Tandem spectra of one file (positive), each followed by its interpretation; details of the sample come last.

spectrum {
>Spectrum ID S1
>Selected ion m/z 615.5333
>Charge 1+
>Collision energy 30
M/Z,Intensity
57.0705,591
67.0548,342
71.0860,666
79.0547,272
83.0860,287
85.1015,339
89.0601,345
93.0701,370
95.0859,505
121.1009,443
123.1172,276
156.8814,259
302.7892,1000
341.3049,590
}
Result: Not annotated. tR 708 s.

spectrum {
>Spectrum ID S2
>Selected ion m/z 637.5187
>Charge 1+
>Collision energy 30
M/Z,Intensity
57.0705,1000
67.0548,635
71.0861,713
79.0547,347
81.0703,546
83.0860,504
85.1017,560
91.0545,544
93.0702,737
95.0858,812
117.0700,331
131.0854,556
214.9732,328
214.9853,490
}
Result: Ion formula probably C42H69O4+. tR 706 s.
Assigned peaks: 57.0705: C4H9+; 67.0548: C5H7+; 71.0861: C5H11+; 79.0547: C6H7+; 81.0703: C6H9+; 83.0860: C6H11+; 85.1017: C6H13+; 91.0545: C7H7+; 93.0702: C7H9+; 95.0858: C7H11+; 117.0700: C9H9+; 131.0854: C10H11+

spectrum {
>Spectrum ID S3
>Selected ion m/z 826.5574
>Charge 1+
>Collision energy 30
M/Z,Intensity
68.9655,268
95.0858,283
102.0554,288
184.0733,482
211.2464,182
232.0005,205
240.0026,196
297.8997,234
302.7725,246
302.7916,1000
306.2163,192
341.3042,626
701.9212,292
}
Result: Ion formula probably C45H81NO10P+. The call may need more than this one scan. tR 707 s.

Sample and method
MS platform: Thermo Q Exactive HF-X Orbitrap
Study design: Hep3B liver cells expressing wild type or I148M mutant PNPLA3 were grown with or without oleic acid to study effects on the cellular lipidome. The design crosses genotype with oleic acid supplementation, with three biological replicates and technical injections each.
Method: data-dependent MS2, positive mode
Run type: pooled QC
Sample metadata: material: Hep3B Cells; chromatography: Reversed phase; Thermo Accucore C30 (150 x 2.1mm,2.6um)
Dataset: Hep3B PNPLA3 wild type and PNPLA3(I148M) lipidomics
